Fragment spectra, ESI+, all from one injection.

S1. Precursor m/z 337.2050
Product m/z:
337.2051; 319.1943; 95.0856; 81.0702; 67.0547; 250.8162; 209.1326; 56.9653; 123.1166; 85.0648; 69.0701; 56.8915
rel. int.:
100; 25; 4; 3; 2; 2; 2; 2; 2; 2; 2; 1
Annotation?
Precursor loses H2O to 319.1943. Candidate ion formulas, none certain: C17H29N4OS+, score 0.54. Top candidate: [M+H]+ of C17H28N4OS. If C17H29N4OS+: peaks explained: 319.1943 C17H27N4S+, 123.1166 C9H15+, 95.0856 C7H11+, 85.0648 C5H9O+, 81.0702 C6H9+, 69.0701 C5H9+, 67.0547 C5H7+. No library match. It comes off at 6.3 min.

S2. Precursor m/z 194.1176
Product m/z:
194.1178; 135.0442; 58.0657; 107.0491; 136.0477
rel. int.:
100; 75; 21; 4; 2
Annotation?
Tentatively (4-carboxyphenyl)methyl-trimethylazanium, C[N+](C)(C)Cc1ccc(C(=O)O)cc1 (C11H16NO2, [M]+). It comes off at 6.4 min.
Fragment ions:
  58.0657 C3H8N+
  107.0491 C7H7O+ loss of C4H9NO
  135.0442 C8H7O2+ loss of C3H9N
  194.1178 C11H16NO2+ precursor
Possible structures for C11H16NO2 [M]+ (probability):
  (4-carboxyphenyl)methyl-trimethylazanium, C[N+](C)(C)Cc1ccc(C(=O)O)cc1: 0.58
  (3-carboxyphenyl)methyl-trimethylazanium, C[N+](C)(C)Cc1cccc(C(=O)O)c1: 0.06
  other: 0.36

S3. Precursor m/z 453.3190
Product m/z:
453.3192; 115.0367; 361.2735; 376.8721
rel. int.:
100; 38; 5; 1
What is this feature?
Tentative composition C24H46NaO6+. It comes off at 6.5 min.
Fragment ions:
  115.0367 C3H8NaO3+
  453.3192 C24H46NaO6+ precursor

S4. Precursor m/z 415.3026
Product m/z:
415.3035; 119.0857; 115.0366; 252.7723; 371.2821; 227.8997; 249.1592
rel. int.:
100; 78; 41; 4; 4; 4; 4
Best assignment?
Low-mass fragments fit 119.0857 C9H11+. No formula scored well. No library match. It comes off at 6.3 min.

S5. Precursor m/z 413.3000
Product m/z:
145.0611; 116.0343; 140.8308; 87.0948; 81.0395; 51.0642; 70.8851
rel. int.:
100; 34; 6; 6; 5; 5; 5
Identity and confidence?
Tentative composition C22H41N2O5+. Likely class: Carboxylic acids and derivatives. A better scan would help confirm this. It comes off at 6.2 min.
Fragment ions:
  116.0343 C4H6NO3+
  145.0611 C5H9N2O3+

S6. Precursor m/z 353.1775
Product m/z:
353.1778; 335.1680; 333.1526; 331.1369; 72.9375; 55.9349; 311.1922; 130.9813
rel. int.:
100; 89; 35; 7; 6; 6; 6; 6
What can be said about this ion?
Precursor loses H2O to 335.1680. Candidate ion formulas, none certain: C19H29O4S+, score 0.23. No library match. It comes off at 6.3 min.

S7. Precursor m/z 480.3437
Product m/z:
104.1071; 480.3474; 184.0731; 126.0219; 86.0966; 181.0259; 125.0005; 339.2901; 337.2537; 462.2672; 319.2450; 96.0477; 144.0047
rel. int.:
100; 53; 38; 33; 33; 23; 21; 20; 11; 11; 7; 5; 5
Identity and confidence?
Ion C24H51NO6P+, likely [M+H]+ of C24H50NO6P; structure open. Likely class: Glycerophospholipids. It comes off at 6.4 min.
Fragment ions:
  86.0966 C5H12N+
  104.1071 C5H14NO+
  125.0005 C2H6O4P+
  181.0259 C5H10O5P+
  184.0731 C5H15NO4P+
  339.2901 C21H39O3+
  480.3474 C24H51NO6P+ precursor

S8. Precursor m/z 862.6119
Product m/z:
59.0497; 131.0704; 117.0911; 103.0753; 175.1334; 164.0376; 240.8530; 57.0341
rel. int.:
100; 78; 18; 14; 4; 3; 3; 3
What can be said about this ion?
Low-mass fragments fit 117.0911 C6H13O2+, 59.0497 C3H7O+. No formula scored well. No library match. It comes off at 6.3 min.

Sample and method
Species: Mus musculus
MS platform: Q Exactive
Preparation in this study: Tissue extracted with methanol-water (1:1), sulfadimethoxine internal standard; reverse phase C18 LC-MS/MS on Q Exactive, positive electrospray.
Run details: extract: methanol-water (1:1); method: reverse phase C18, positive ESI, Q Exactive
Project: ABX 3D Mouse Plates 1-16
